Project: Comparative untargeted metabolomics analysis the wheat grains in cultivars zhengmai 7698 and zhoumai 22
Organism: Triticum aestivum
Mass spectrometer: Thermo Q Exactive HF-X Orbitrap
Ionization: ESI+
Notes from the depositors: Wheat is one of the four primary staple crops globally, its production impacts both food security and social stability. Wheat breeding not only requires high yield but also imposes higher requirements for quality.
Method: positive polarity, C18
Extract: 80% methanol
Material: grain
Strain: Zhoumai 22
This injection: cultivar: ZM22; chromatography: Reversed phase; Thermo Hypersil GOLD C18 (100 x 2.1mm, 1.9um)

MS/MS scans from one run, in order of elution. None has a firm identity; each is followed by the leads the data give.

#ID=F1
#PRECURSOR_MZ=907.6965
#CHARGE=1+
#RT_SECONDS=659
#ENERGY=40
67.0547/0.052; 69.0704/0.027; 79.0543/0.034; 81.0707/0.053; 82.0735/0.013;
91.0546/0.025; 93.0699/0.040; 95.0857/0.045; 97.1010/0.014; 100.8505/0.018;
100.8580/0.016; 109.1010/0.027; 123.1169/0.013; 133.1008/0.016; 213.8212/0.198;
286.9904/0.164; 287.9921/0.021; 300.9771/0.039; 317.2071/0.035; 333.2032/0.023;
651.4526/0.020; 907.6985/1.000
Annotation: By mass alone: 133.1008 C10H13+, 123.1169 C9H15+, 109.1010 C8H13+, 97.1010 C7H13+, 95.0857 C7H11+, 93.0699 C7H9+, 91.0546 C7H7+, 81.0707 C6H9+, 79.0543 C6H7+, 69.0704 C5H9+, 67.0547 C5H7+.

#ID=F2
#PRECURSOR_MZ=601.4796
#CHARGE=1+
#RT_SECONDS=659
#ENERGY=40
55.0550/0.317 = C4H7+; 67.0549/1.000 = C5H7+; 68.0582/0.186; 69.0705/0.328 = C5H9+; 79.0548/0.366 = C6H7+;
81.0704/0.948 = C6H9+; 82.0737/0.234; 83.0861/0.185 = C6H11+; 91.0546/0.191 = C7H7+; 93.0703/0.275 = C7H9+;
94.0736/0.096; 95.0859/0.733 = C7H11+; 96.0893/0.189; 97.1012/0.096 = C7H13+; 105.0703/0.117 = C8H9+;
107.0857/0.173 = C8H11+; 109.1014/0.304 = C8H13+; 121.1014/0.169 = C9H13+; 123.1169/0.122 = C9H15+; 135.1166/0.110 = C10H15+;
213.8942/0.344; 300.9562/0.094
Annotation: Tentative composition C36H66NaO5+. The spectrum may be mixed.

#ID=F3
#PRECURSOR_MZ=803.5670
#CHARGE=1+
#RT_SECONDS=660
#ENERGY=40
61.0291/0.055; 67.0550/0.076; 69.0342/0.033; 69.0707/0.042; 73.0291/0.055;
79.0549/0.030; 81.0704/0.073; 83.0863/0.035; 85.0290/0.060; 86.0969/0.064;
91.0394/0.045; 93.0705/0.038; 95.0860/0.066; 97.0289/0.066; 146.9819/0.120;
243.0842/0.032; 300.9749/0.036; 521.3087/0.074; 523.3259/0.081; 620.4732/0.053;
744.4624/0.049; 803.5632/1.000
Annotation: By mass alone: 97.0289 C5H5O2+, 95.0860 C7H11+, 93.0705 C7H9+, 91.0394 C3H7O3+, 86.0969 C5H12N+, 85.0290 C4H5O2+, 83.0863 C6H11+, 81.0704 C6H9+, 79.0549 C6H7+, 73.0291 C3H5O2+, 69.0707 C5H9+, 69.0342 C4H5O+, 67.0550 C5H7+, 61.0291 C2H5O2+.

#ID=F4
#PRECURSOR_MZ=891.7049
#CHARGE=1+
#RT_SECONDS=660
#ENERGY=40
67.0549/0.063 = C5H7+; 69.0706/0.030 = C5H9+; 79.0550/0.045 = C6H7+; 81.0704/0.073 = C6H9+; 83.0860/0.017 = C6H11+;
91.0546/0.022 = C7H7+; 93.0703/0.050 = C7H9+; 95.0860/0.063 = C7H11+; 99.0733/0.030; 99.0816/0.020 = C6H11O+;
105.0701/0.013 = C8H9+; 107.0857/0.024 = C8H11+; 109.1013/0.022 = C8H13+; 119.0859/0.014 = C9H11+; 121.1015/0.023 = C9H13+;
133.1011/0.010 = C10H13+; 135.1171/0.017 = C10H15+; 295.2245/0.015 = C16H32NaO3+; 611.4645/0.031 = C37H64NaO5+; 613.4825/0.031;
619.4705/0.021 = C39H64NaO4+; 891.7046/1.000 = C55H96NaO7+ precursor
Annotation: Likely formula C55H96O7 ([M+Na]+, ion C55H96NaO7+). Confidence 0.78.

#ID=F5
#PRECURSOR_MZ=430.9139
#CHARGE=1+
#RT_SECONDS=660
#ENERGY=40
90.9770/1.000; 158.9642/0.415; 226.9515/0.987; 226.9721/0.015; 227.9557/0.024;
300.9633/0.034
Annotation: Likely inorganic or metal-containing ion. Confidence 0.80.

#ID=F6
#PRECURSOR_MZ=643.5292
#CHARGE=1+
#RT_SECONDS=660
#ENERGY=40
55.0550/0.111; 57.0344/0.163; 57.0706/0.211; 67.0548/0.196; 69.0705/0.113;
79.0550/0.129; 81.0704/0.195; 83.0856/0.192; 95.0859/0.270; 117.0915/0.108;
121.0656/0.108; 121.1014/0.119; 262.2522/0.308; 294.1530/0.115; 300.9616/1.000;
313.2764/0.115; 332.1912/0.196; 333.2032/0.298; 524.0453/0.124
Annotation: Tentative composition C41H71O5+.

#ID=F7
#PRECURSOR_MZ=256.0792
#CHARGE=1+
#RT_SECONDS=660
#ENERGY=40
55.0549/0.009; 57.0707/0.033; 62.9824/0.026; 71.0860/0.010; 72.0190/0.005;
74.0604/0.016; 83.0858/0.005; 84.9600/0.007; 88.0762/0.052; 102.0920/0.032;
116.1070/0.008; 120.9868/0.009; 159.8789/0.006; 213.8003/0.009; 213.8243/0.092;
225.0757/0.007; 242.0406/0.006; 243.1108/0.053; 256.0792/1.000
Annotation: By mass alone: 102.0920 C5H12NO+, 88.0762 C4H10NO+, 74.0604 C3H8NO+, 71.0860 C5H11+, 57.0707 C4H9+, 55.0549 C4H7+.

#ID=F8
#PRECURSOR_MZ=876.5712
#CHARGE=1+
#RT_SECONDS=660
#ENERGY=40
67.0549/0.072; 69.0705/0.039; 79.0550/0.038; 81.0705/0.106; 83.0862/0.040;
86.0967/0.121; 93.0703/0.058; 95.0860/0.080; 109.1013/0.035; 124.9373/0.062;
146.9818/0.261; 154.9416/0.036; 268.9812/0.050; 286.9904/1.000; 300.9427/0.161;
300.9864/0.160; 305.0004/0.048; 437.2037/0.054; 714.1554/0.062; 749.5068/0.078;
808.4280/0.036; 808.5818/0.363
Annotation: By mass alone: 95.0860 C7H11+, 93.0703 C7H9+, 86.0967 C5H12N+, 81.0705 C6H9+, 67.0549 C5H7+.

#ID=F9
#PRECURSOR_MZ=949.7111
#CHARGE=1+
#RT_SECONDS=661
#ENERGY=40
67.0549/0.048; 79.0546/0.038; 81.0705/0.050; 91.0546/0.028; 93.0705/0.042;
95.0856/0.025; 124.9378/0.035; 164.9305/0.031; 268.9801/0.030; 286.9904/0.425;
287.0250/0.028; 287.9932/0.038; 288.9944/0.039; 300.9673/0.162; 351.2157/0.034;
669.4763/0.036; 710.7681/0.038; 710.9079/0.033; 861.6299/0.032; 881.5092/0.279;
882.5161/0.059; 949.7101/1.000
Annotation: Tentative composition C57H98NaO9+. The spectrum may be mixed.

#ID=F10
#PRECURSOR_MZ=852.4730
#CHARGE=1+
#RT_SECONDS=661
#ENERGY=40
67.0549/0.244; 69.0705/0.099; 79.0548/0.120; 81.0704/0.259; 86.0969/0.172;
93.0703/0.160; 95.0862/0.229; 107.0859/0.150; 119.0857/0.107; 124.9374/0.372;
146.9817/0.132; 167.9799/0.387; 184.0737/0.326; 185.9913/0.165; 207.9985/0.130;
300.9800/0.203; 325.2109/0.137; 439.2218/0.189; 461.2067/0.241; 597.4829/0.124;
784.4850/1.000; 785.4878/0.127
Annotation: By mass alone: 119.0857 C9H11+, 107.0859 C8H11+, 95.0862 C7H11+, 93.0703 C7H9+, 86.0969 C5H12N+, 81.0704 C6H9+, 79.0548 C6H7+, 69.0705 C5H9+, 67.0549 C5H7+.

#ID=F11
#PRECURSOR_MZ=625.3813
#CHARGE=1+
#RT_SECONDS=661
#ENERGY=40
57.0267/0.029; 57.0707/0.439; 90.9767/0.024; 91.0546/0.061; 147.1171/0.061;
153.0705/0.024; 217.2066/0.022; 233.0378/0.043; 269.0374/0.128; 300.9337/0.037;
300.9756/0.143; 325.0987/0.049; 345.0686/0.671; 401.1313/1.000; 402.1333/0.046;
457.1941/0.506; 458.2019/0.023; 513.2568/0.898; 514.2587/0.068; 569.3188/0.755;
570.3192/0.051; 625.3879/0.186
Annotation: Neutral losses: C4H8 to 569.3188. By mass alone: 147.1171 C11H15+, 91.0546 C7H7+, 57.0707 C4H9+.

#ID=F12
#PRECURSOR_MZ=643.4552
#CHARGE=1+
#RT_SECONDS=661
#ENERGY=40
55.0550/0.205 = C4H7+; 57.0342/0.214 = C3H5O+; 57.0706/0.548 = C4H9+; 67.0548/0.336 = C5H7+; 71.0861/0.303 = C5H11+;
81.0704/0.364 = C6H9+; 85.1016/0.192 = C6H13+; 95.0858/0.509 = C7H11+; 201.1908/0.194; 300.9562/0.420;
301.0157/0.214; 303.2281/0.281; 331.1887/1.000 = C18H28NaO4+; 337.2318/0.277; 337.2734/0.196;
338.2376/0.283; 359.2566/0.381 = C21H36NaO3+; 387.2139/0.294 = C21H32NaO5+
Annotation: Tentative composition C37H64NaO7+. This ion alone may not settle the call. Confidence 0.67. The spectrum may be mixed.

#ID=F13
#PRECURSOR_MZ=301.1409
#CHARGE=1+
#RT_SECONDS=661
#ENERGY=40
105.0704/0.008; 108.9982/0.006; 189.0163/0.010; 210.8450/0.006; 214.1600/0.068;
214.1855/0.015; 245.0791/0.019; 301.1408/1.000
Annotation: Tentative composition C16H22NaO4+. This scan alone may not settle the call.

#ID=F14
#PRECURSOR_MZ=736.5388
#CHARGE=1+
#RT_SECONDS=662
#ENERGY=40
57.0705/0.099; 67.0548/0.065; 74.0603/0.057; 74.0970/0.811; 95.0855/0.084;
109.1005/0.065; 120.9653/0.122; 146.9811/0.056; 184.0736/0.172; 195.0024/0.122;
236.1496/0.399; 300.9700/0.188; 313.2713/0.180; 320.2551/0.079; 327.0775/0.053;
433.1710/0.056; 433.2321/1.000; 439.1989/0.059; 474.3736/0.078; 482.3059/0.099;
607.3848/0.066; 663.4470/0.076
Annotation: By mass alone: 95.0855 C7H11+, 74.0970 C4H12N+, 74.0603 C3H8NO+, 67.0548 C5H7+, 57.0705 C4H9+.

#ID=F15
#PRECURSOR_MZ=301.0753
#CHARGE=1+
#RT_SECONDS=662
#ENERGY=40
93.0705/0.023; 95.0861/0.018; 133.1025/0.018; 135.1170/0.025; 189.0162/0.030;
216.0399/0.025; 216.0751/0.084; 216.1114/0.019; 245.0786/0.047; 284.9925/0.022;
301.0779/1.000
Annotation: By mass alone: 135.1170 C10H15+, 95.0861 C7H11+, 93.0705 C7H9+. The spectrum may be mixed.

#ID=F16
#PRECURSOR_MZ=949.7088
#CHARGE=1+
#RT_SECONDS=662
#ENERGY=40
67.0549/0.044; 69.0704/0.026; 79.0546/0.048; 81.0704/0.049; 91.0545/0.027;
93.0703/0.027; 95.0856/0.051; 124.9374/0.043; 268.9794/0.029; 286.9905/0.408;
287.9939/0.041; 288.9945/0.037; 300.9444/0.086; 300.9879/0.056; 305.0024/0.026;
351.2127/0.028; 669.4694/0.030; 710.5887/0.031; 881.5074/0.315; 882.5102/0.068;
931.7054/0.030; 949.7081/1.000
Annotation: Tentative composition C57H98NaO9+.

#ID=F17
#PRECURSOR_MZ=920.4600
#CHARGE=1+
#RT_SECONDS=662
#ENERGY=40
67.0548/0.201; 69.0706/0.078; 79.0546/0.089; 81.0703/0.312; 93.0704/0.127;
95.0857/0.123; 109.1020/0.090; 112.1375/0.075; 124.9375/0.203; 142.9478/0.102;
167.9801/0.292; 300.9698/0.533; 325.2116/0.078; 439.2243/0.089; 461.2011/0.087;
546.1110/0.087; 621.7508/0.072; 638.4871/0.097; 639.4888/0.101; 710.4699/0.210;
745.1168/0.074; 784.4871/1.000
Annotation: By mass alone: 109.1020 C8H13+, 95.0857 C7H11+, 93.0704 C7H9+, 81.0703 C6H9+, 79.0546 C6H7+, 69.0706 C5H9+, 67.0548 C5H7+. The spectrum may be mixed.

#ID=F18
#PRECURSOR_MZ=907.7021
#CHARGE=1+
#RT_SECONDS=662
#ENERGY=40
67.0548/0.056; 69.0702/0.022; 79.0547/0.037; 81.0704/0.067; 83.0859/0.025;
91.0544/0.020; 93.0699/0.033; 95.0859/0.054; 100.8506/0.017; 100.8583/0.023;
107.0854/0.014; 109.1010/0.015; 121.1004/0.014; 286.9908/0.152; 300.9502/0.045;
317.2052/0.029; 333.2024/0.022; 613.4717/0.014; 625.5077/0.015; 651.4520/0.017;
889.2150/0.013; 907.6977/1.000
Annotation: By mass alone: 109.1010 C8H13+, 107.0854 C8H11+, 95.0859 C7H11+, 93.0699 C7H9+, 91.0544 C7H7+, 83.0859 C6H11+, 81.0704 C6H9+, 79.0547 C6H7+, 69.0702 C5H9+, 67.0548 C5H7+.

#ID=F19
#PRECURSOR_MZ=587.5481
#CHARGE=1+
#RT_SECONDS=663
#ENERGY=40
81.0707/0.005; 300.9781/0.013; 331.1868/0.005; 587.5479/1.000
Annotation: The ion is C36H72N2NaO2+. This ion alone may not settle the call.

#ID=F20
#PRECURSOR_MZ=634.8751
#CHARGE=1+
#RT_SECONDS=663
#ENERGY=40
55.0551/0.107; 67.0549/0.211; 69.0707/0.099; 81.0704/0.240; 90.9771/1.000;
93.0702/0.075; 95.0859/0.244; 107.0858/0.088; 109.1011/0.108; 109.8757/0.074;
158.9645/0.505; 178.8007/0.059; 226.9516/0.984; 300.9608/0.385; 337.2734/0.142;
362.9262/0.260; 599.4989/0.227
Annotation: Likely inorganic or metal-containing ion. Confidence 0.80.

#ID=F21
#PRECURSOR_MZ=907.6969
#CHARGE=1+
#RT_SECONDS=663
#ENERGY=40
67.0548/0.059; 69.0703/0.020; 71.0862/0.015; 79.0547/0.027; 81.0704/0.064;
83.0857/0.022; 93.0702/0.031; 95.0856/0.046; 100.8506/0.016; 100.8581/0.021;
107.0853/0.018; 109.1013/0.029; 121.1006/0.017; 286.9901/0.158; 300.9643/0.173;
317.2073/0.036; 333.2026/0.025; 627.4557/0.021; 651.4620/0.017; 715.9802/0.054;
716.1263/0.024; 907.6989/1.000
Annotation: By mass alone: 109.1013 C8H13+, 107.0853 C8H11+, 95.0856 C7H11+, 93.0702 C7H9+, 83.0857 C6H11+, 81.0704 C6H9+, 79.0547 C6H7+, 71.0862 C5H11+, 69.0703 C5H9+, 67.0548 C5H7+.

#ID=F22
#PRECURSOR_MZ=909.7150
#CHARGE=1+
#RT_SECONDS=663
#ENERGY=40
67.0550/0.060 = C5H7+; 69.0707/0.023 = C5H9+; 71.0861/0.016 = C5H11+; 79.0549/0.028 = C6H7+; 81.0704/0.063 = C6H9+;
83.0859/0.015 = C6H11+; 91.0546/0.019 = C7H7+; 93.0702/0.026 = C7H9+; 95.0859/0.054 = C7H11+; 101.0742/0.028;
101.0828/0.019; 107.0857/0.012 = C8H11+; 109.1013/0.018 = C8H13+; 121.1013/0.014 = C9H13+; 215.2194/0.049;
300.9534/0.014; 335.2183/0.034; 337.2347/0.017 = C18H34NaO4+; 613.4815/0.011; 629.4752/0.022 = C37H66NaO6+;
653.4775/0.014 = C39H66NaO6+; 909.7144/1.000 = C55H98NaO8+ precursor
Annotation: Tentative composition C55H98NaO8+.
